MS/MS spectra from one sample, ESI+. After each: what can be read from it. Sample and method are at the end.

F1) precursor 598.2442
mid [5–20 %]: [129.0686 [C10H9+] 173.0598 [C11H9O2+] 365.1360 337.1038 235.0939 [C13H15O4+] 204.0792 [C15H10N+] 216.0780 [C16H10N+] 309.0624 231.1067 141.0711 205.0854 [C12H13O3+] 418.1687 [C18H28NO10+] 402.1570 356.1063 419.9676 145.0643 [C10H9O+] 214.0326 [C8H8NO6+] 242.1139 415.1493 263.0909 [C14H15O5+] 403.1694 [C22H27O7+] 176.1235]
high [> 20 %]: [249.1105 [C14H17O4+] 267.1209 [C14H19O5+] 265.1057 [C14H17O5+] 250.1156 401.1576 [C22H25O7+] 159.0829]
Assignment: Best ion formula, uncertain: C28H40NO13+. Observed at 2.7 min.

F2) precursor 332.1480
mid [5–20 %]: [105.0334 [C7H5O+] 209.1146 [C12H17O3+] 141.0220 290.0419 181.0518 129.0551 [C6H9O3+] 143.1097 92.0576 169.0689 111.9783 205.1261 167.1459 303.1248 220.0987 279.1628 135.0797 [C9H11O+] 145.0987 [C11H13+] 186.0157 213.0651 299.1003 277.1753 110.1012 161.9966 237.1007 249.1768]
high [> 20 %]: [149.0591 [C9H9O2+] 295.1884 150.0603]
Assignment: Best ion formula, uncertain: C18H22NO5+. Another ion of the same compound would help confirm this. Observed at 3.7 min.

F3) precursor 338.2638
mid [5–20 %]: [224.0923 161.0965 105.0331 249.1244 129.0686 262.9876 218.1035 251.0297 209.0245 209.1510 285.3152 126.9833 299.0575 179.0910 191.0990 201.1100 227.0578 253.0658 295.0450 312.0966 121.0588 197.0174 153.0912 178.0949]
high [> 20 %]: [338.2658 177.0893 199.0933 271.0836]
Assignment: Best ion formula, uncertain: C18H37NNaO3+. Another ion of the same compound would help confirm this. Observed at 4.7 min.

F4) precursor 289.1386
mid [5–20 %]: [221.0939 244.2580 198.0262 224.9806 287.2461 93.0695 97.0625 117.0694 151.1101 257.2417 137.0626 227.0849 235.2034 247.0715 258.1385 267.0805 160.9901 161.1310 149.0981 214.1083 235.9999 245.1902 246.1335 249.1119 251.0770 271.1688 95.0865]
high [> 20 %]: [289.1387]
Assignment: Best ion formula, uncertain: C15H22NaO4+. Another ion of the same compound would help confirm this. Observed at 4.8 min.

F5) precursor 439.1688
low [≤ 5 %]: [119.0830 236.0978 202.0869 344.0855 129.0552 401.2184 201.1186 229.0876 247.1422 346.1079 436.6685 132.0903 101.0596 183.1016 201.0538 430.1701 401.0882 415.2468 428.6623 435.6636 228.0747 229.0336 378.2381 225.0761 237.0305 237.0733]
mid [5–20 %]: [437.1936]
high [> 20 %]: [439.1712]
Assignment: Best ion formula, uncertain: C23H28NaO7+. Another ion of the same compound would help confirm this. Observed at 5.2 min.

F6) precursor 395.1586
mid [5–20 %]: [177.0862 357.1423 [C17H26O6P+] 339.0971 [C16H20O6P+] 153.0684 146.1231 147.0730 199.0850 316.2017 179.0403 295.0669 334.1836 89.0589 [C4H9O2+] 119.0872 168.0544 175.0167 255.0074 97.0762 137.0858 169.0714 256.0822 327.0692 357.2550 363.1982 250.9508 269.0480]
high [> 20 %]: [145.1216 [C8H17O2+] 251.0450 [C12H12O4P+] 395.1610 [C20H28O6P+ (precursor)]]
Assignment: Likely formula C20H27O6P ([M+H]+, ion C20H28O6P+). This scan alone may not settle the call. Observed at 5.9 min.
Candidates for C20H27O6P [M+H]+, with the chance of each: CCCCOCCOCCOP(=O)(Oc1ccccc1)Oc1ccccc1 (in silico), p=0.13 | something else, p=0.87

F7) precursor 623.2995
low [≤ 5 %]: [177.1142 328.3174 329.3198 205.0851 [C12H13O3+] 209.9250 307.2230 381.1548 [C19H25O8+] 428.3201 145.0930 150.9829 [CH4NaO7+] 242.0704 261.1015 281.2093 333.1949 337.1133 [C13H21O10+] 385.3036 560.2817 571.4002 592.3379 170.9716]
mid [5–20 %]: [293.1853 153.0290 [C9H6NaO+] 621.3605 203.1025 [C11H16NaO2+] 310.3142 391.1695 291.0390]
high [> 20 %]: [623.3030 [C30H48NaO12+ (precursor)]]
Assignment: [M+Na]+ of C30H48O12; a weak lead is (AA-BD)3 cyclic, O=C1CCCCC(=O)OCCCCOC(=O)CCCCC(=O)OCCCCOC(=O)CCCCC(=O)OCCCCO1 or something close to it. Another ion of the same compound would help confirm this. Observed at 5.9 min.

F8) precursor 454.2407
low [≤ 5 %]: [123.0424 316.1805 116.0770 378.1988 106.0351 317.1864 179.0922 193.0837]
mid [5–20 %]: [315.1799 [C16H27O6+] 105.0324 [C7H5O+] 178.0942 377.1938 [C21H29O6+]]
high [> 20 %]: [177.0899 [C11H13O2+] 115.0747 [C6H11O2+]]
Assignment: Likely formula C23H32O8 ([M+NH4]+, ion C23H36NO8+). Observed at 6.0 min.

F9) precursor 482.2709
mid [5–20 %]: [178.0946 195.0979 105.0332 [C7H5O+] 273.1699 [C14H25O5+] 283.1734 [C12H27O7+] 378.1950 396.2090 480.3869 277.1629 [C13H25O6+] 149.0930 244.1522 [C12H22NO4+] 133.0812 143.1077 [C8H15O2+] 264.1912 482.2676 [C25H40NO8+ (precursor)] 143.0715 208.8862 274.1724 297.1896 [C13H29O7+] 305.1770 338.2187 [C15H32NO7+] 445.2887 95.0476 [C6H7O+] 106.0381 177.1202]
high [> 20 %]: [177.0895 [C11H13O2+] 395.2053 [C21H31O7+] 377.1914 [C21H29O6+]]
Assignment: Best ion formula, uncertain: C25H40NO8+. This scan alone may not settle the call. Observed at 6.4 min.

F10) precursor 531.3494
low [≤ 5 %]: [402.2210 177.0851 403.2176 241.1772 315.2380 183.1003 227.1786 291.1804 391.3003 441.2726 515.3433]
mid [5–20 %]: [314.2401 111.0434 [C6H7O2+] 513.3394 [C28H49O8+] 274.1698 511.4128 529.3082 514.3401 101.0582 [C5H9O2+] 202.1166 528.4385 219.1239 [C10H19O5+] 331.2426 [C18H35O5+]]
high [> 20 %]: [313.2353 [C18H33O4+] 273.1684 [C14H25O5+] 401.2147 [C20H33O8+] 201.1109 [C10H17O4+] 129.0528 [C6H9O3+]]
Assignment: Best ion formula, uncertain: C28H51O9+. Observed at 6.9 min.

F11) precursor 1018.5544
low [≤ 5 %]: [823.4133 455.2707 [C35H35+] 623.3006 [C32H47O12+] 569.2531 [C28H41O12+] 184.1000 1002.5331 293.1379 [C16H21O5+] 112.0478 769.3615 [C38H57O16+] 101.0578 [C5H9O2+] 177.0943 877.4526 402.2185 369.1527 [C18H25O8+] 1015.4913]
mid [5–20 %]: [255.1571 [C14H23O4+] 183.1007 [C10H15O3+] 129.0541 [C6H9O3+] 202.1151 1001.5341 [C50H81O20+] 273.1696 [C14H25O5+] 383.2000 256.1603 423.1942]
high [> 20 %]: [1018.5577 [C50H84NO20+ (precursor)] 201.1108 [C10H17O4+] 401.2149 [C20H33O8+] 111.0430 [C6H7O2+]]
Assignment: Best ion formula, uncertain: C50H84NO20+. Observed at 7.3 min.

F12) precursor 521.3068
low [≤ 5 %]: [201.1738 518.3474 106.0328 481.3582 291.0786 146.1245 433.2882 457.2548 107.0599 349.2843 385.2566 489.4924 519.2738 107.0846 210.1266 479.8260 149.1319 266.1046]
mid [5–20 %]: [105.0334 [C7H5O+] 200.1716 399.2710 [C22H39O6+] 178.0930 135.0797 [C9H11O+] 400.2718]
high [> 20 %]: [199.1676 [C12H23O2+] 177.0892 [C11H13O2+] 385.1174 377.1954 [C21H29O6+]]
Assignment: Best ion formula, uncertain: C29H45O8+. Another ion of the same compound would help confirm this. Observed at 7.6 min.

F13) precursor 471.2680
low [≤ 5 %]: [456.3689 217.1439 [C11H21O4+] 177.0889 178.0934 175.0148 123.1169 [C9H15+] 314.2769 469.3494 93.0712 [C7H9+] 421.2471 206.0169 135.0771 [C7H12NaO+] 105.0325 [C7H5O+] 204.1889 139.0747 [C8H11O2+] 195.0685 242.1970 152.1576 332.1546 388.7019 404.1672 427.1927 125.0951 [C8H13O+] 218.1473]
mid [5–20 %]: [455.3717 313.2731 [C19H37O3+] 239.2339 [C16H31O+]]
high [> 20 %]: [471.2699 [C26H40NaO6+ (precursor)]]
Assignment: Best ion formula, uncertain: C26H40NaO6+. Another ion of the same compound would help confirm this. Observed at 7.9 min.

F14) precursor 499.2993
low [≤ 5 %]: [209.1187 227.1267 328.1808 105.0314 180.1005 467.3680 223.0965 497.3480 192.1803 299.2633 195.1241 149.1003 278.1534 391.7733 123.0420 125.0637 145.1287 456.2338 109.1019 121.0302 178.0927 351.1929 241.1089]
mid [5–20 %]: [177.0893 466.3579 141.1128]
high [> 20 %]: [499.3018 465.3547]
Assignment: Best ion formula, uncertain: C28H44NaO6+. Another ion of the same compound would help confirm this. Observed at 8.2 min.

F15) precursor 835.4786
mid [5–20 %]: [178.0934 105.0328 [C7H5O+] 514.3502 717.5078 735.5263 578.2998 736.5324 183.1024 [C10H15O3+] 477.2605 401.2128 579.2977 [C27H47O13+] 273.1647 [C21H21+] 379.2111 [C21H31O6+] 470.3378 576.5087 505.2407 601.3130 [C30H49O12+] 713.4438 [C38H65O12+]]
high [> 20 %]: [177.0895 [C11H13O2+] 377.1958 [C21H29O6+] 313.2363 [C18H33O4+] 513.3371 [C28H49O8+] 577.3004 [C31H45O10+] 201.1128 [C10H17O4+] 111.0427 [C6H7O2+] 314.2391 129.0528 [C6H9O3+] 378.1996]
Assignment: Likely formula C45H70O14 ([M+H]+, ion C45H71O14+). Observed at 8.3 min.

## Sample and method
Source: Homo sapiens
MS platform: maXis
This injection: material: skin swab
Title: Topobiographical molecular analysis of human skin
